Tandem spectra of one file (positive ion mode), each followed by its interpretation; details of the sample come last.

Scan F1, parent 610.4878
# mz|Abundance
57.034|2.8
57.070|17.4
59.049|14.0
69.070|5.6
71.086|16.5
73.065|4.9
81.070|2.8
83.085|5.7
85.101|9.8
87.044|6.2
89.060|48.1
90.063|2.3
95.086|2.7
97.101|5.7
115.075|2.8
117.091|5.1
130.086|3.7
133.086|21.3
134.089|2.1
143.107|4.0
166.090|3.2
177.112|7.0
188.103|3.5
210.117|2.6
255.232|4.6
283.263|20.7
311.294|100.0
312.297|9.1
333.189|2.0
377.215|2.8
[M+NH4]+ of C32H64O9; a weak lead is CCCCCCCCCCCCCCCCCC(=O)OCCOCCOCCOCCOCCOCCOCCO or something close to it. Estimated probability 0.66. tR 542 s.
Peaks:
  57.070 = C4H9+
  59.049 = C3H7O+
  69.070 = C5H9+
  71.086 = C5H11+
  73.065 = C4H9O+
  83.085 = C6H11+
  85.101 = C6H13+
  87.044 = C4H7O2+
  97.101 = C7H13+
  117.091 = C6H13O2+
  143.107 = C8H15O2+
  255.232 = C16H31O2+
  283.263 = C18H35O2+
  311.294 = C20H39O2+
Chance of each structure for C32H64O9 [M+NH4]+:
  0.66 CCCCCCCCCCCCCCCCCC(=O)OCCOCCOCCOCCOCCOCCOCCO
  0.34 not listed

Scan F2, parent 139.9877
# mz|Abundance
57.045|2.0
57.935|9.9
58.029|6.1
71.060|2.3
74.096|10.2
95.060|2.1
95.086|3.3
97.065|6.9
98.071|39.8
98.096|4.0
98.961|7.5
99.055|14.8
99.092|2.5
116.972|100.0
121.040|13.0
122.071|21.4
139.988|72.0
Reads as inorganic or metal-containing ion. A better scan would help confirm this. Estimated probability 0.78. tR 549 s.

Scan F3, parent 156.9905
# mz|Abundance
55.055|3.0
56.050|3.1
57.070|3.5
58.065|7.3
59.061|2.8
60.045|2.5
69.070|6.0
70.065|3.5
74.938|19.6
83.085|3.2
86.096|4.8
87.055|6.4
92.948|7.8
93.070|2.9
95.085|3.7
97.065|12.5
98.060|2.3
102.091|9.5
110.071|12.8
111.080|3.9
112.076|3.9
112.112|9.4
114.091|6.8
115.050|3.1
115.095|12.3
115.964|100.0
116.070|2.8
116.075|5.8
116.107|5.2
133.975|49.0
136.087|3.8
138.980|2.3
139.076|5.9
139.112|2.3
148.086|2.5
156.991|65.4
Reads as inorganic or metal-containing ion. A better scan would help confirm this. Estimated probability 0.78. tR 555 s.

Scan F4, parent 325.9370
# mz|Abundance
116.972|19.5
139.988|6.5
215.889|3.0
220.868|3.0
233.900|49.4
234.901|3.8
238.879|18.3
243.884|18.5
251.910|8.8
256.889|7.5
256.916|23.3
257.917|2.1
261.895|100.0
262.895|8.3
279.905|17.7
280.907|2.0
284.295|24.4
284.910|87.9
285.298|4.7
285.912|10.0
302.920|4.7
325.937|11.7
Reads as inorganic or metal-containing ion. Estimated probability 0.80. tR 548 s.

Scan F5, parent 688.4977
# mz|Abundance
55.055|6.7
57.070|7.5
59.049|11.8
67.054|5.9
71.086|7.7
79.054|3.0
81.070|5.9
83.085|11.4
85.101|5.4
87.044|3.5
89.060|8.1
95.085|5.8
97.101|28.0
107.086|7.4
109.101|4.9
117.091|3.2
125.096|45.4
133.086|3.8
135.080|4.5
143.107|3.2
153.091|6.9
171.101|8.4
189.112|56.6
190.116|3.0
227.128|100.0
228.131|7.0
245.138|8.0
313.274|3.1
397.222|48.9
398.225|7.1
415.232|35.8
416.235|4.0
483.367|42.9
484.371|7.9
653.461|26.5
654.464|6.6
Tentative composition C37H70NO10+. tR 543 s.
Peaks:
  55.055 = C4H7+
  57.070 = C4H9+
  59.049 = C3H7O+
  67.054 = C5H7+
  71.086 = C5H11+
  81.070 = C6H9+
  83.085 = C6H11+
  85.101 = C6H13+
  95.085 = C7H11+
  97.101 = C7H13+
  107.086 = C8H11+
  109.101 = C8H13+
  125.096 = C8H13O+
  135.080 = C9H11O+
  153.091 = C9H13O2+
  171.101 = C9H15O3+
  189.112 = C9H17O4+
  227.128 = C12H19O4+
  245.138 = C12H21O5+
  415.232 = C21H35O8+
  483.367 = C28H51O6+
  653.461 = C37H65O9+

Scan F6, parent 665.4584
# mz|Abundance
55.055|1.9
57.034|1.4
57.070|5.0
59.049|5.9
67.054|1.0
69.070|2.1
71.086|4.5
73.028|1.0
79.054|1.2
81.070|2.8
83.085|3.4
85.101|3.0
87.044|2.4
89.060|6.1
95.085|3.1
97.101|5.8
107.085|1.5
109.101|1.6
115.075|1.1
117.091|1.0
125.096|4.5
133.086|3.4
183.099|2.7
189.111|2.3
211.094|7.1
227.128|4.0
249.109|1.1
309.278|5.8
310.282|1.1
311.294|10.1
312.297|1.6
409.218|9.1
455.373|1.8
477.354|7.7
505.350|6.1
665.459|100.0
Tentative composition C36H66NaO9+. tR 548 s.
Peaks:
  55.055 = C4H7+
  57.034 = C3H5O+
  57.070 = C4H9+
  59.049 = C3H7O+
  67.054 = C5H7+
  69.070 = C5H9+
  71.086 = C5H11+
  73.028 = C3H5O2+
  79.054 = C6H7+
  81.070 = C6H9+
  83.085 = C6H11+
  85.101 = C6H13+
  87.044 = C4H7O2+
  95.085 = C7H11+
  97.101 = C7H13+
  107.085 = C8H11+
  109.101 = C8H13+
  115.075 = C6H11O2+
  117.091 = C6H13O2+
  125.096 = C8H13O+
  183.099 = C8H16NaO3+
  189.111 = C9H17O4+
  211.094 = C9H16NaO4+
  227.128 = C12H19O4+
  249.109 = C12H18NaO4+
  309.278 = C20H37O2+
  311.294 = C20H39O2+
  409.218 = C20H34NaO7+
  455.373 = C27H51O5+
  477.354 = C27H50NaO5+
  505.350 = C28H50NaO6+
  665.459 = precursor

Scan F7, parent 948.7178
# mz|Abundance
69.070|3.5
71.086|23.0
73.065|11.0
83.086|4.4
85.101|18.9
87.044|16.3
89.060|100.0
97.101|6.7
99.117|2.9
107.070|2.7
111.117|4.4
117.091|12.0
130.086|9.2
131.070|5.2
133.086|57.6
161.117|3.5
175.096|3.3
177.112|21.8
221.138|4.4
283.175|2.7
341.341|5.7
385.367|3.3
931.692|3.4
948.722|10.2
Ion C48H102NO16+, likely [M+NH4]+ of C48H98O16; structure open. Estimated probability 0.88. tR 552 s.
Peaks:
  71.086 = C5H11+
  73.065 = C4H9O+
  83.086 = C6H11+
  85.101 = C6H13+
  87.044 = C4H7O2+
  89.060 = C4H9O2+
  97.101 = C7H13+
  111.117 = C8H15+
  117.091 = C6H13O2+
  131.070 = C6H11O3+
  133.086 = C6H13O3+
  177.112 = C8H17O4+
  221.138 = C10H21O5+
  341.341 = C22H45O2+
  948.722 = precursor
Chance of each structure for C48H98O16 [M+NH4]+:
  0.48 CCCCCCCCCCCCCCCCCCOCCOCCOCCOCCOCCOCCOCCOCCOCCOCCOCCOCCOCCOCCOCCO
  0.52 not listed

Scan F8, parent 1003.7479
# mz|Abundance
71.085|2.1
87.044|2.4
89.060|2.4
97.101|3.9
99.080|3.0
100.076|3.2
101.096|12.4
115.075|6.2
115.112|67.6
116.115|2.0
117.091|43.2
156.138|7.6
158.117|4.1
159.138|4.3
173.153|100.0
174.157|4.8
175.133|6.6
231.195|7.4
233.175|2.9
By mass alone: 173.153 C10H21O2+, 156.138 C9H18NO+, 117.091 C6H13O2+, 115.112 C7H15O+, 115.075 C6H11O2+, 101.096 C6H13O+. No formula scored well. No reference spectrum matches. tR 546 s.

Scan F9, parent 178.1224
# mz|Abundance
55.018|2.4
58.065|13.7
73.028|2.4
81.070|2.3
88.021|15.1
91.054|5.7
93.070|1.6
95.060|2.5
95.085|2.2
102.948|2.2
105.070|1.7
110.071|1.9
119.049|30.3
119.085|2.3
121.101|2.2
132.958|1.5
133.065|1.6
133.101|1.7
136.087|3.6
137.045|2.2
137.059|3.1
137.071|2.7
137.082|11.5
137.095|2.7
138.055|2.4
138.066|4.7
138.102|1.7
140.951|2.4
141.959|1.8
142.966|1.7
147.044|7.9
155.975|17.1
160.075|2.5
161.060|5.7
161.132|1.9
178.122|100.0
Tentative composition C11H16NO+. tR 551 s.

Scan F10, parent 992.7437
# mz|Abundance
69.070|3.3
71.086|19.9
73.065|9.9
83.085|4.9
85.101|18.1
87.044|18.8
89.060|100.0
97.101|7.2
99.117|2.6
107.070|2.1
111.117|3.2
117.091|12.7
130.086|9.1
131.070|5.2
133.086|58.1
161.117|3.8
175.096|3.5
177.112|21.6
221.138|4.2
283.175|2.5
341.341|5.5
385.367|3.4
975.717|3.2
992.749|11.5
[M+NH4]+ of C50H102O17; a weak lead is CCCCCCCCCCCCCCCCCCOCCOCCOCCOCCOCCOCCOCCOCCOCCOCCOCCOCCOCCOCCOCCOCCO or something close to it. Estimated probability 0.52. tR 550 s.
Peaks:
  71.086 = C5H11+
  73.065 = C4H9O+
  83.085 = C6H11+
  85.101 = C6H13+
  87.044 = C4H7O2+
  89.060 = C4H9O2+
  97.101 = C7H13+
  117.091 = C6H13O2+
  131.070 = C6H11O3+
  133.086 = C6H13O3+
  177.112 = C8H17O4+
  221.138 = C10H21O5+
  341.341 = C22H45O2+
  992.749 = precursor
Chance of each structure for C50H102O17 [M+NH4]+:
  0.52 CCCCCCCCCCCCCCCCCCOCCOCCOCCOCCOCCOCCOCCOCCOCCOCCOCCOCCOCCOCCOCCOCCO
  0.04 CC(C)CCCCCCCCCCCCCCCOCCOCCOCCOCCOCCOCCOCCOCCOCCOCCOCCOCCOCCOCCOCCOCCO
  0.44 not listed

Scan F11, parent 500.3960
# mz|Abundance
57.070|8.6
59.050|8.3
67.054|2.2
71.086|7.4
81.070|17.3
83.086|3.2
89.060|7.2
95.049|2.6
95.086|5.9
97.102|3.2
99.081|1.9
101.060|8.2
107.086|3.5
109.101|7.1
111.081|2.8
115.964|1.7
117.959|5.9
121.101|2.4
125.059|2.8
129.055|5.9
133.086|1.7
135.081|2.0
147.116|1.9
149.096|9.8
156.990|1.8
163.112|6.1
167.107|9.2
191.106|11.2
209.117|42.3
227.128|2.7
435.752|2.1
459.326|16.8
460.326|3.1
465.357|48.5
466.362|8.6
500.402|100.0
By mass alone: 163.112 C11H15O+, 149.096 C10H13O+, 129.055 C6H9O3+, 125.059 C7H9O2+, 111.081 C7H11O+, 109.101 C8H13+, 107.086 C8H11+, 101.060 C5H9O2+, 97.102 C7H13+, 95.086 C7H11+, 95.049 C6H7O+, 89.060 C4H9O2+, 83.086 C6H11+, 81.070 C6H9+, 71.086 C5H11+, 59.050 C3H7O+, 57.070 C4H9+. Tentative formulas, best first: C28H54NO6+ 0.29. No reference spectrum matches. tR 539 s.

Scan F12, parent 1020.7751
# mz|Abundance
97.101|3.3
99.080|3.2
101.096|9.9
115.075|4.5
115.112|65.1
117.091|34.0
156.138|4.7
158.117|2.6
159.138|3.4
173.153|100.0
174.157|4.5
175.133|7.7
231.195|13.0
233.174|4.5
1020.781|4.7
Tentative composition C52H110NO17+. Estimated probability 0.64. tR 544 s.
Peaks:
  101.096 = C6H13O+
  115.075 = C6H11O2+
  115.112 = C7H15O+
  117.091 = C6H13O2+
  156.138 = C9H18NO+
  173.153 = C10H21O2+
  175.133 = C9H19O3+
  231.195 = C13H27O3+
  233.174 = C12H25O4+
  1020.781 = precursor
Chance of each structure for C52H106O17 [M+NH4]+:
  0.48 CCCCOCC(C)OCC(C)OCC(C)OCC(C)OCC(C)OCC(C)OCC(C)OCC(C)OCC(C)OCC(C)OCC(C)OCC(C)OCC(C)OCC(C)OCC(C)OCC(C)O
  0.52 not listed

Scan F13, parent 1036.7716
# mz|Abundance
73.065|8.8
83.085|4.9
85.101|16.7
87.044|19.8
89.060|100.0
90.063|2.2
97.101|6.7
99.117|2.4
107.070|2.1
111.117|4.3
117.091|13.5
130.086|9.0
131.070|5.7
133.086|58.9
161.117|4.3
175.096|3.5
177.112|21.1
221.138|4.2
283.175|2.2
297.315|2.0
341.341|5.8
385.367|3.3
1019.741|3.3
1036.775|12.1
Ion C52H110NO18+, likely [M+NH4]+ of C52H106O18; structure open. Estimated probability 0.84. tR 548 s.
Peaks:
  73.065 = C4H9O+
  83.085 = C6H11+
  85.101 = C6H13+
  87.044 = C4H7O2+
  89.060 = C4H9O2+
  97.101 = C7H13+
  111.117 = C8H15+
  117.091 = C6H13O2+
  131.070 = C6H11O3+
  133.086 = C6H13O3+
  161.117 = C8H17O3+
  177.112 = C8H17O4+
  221.138 = C10H21O5+
  341.341 = C22H45O2+
  1036.775 = precursor
Chance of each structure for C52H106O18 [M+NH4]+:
  0.48 CCCCCCCCCCCCCCCCCCOCCOCCOCCOCCOCCOCCOCCOCCOCCOCCOCCOCCOCCOCCOCCOCCOCCO
  0.52 not listed

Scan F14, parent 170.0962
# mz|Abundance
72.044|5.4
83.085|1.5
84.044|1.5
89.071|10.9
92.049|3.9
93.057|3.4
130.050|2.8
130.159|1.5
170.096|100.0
The ion is C12H12N+. tR 549 s.

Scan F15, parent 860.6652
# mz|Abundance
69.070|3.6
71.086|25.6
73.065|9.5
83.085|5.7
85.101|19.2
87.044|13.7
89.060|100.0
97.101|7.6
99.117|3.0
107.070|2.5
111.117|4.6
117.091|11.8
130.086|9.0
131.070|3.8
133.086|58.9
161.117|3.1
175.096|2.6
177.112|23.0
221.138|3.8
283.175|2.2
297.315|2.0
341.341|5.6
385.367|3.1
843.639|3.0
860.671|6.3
[M+NH4]+ of C44H90O14; a weak lead is CCCCCCCCCCCCCCCCCCOCCOCCOCCOCCOCCOCCOCCOCCOCCOCCOCCOCCOCCO or something close to it. Class: Organooxygen compounds. Estimated probability 0.58. tR 554 s.
Peaks:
  71.086 = C5H11+
  73.065 = C4H9O+
  83.085 = C6H11+
  85.101 = C6H13+
  87.044 = C4H7O2+
  89.060 = C4H9O2+
  97.101 = C7H13+
  111.117 = C8H15+
  117.091 = C6H13O2+
  133.086 = C6H13O3+
  177.112 = C8H17O4+
  341.341 = C22H45O2+
  860.671 = precursor
Chance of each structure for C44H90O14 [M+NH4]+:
  0.58 CCCCCCCCCCCCCCCCCCOCCOCCOCCOCCOCCOCCOCCOCCOCCOCCOCCOCCOCCO
  0.42 not listed

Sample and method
Source given for the study: built environment
Instrument: Q Exactive
Study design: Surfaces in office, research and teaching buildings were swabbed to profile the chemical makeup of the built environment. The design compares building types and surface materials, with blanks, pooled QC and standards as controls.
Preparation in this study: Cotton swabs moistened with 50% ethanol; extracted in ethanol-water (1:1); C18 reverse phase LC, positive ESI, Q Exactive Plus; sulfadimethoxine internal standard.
Material: plastic surface swab
Extract: 50% ethanol
Method: C18 positive ESI Q Exactive Plus
Setting: office building
Surface location: cafe counter
Dataset: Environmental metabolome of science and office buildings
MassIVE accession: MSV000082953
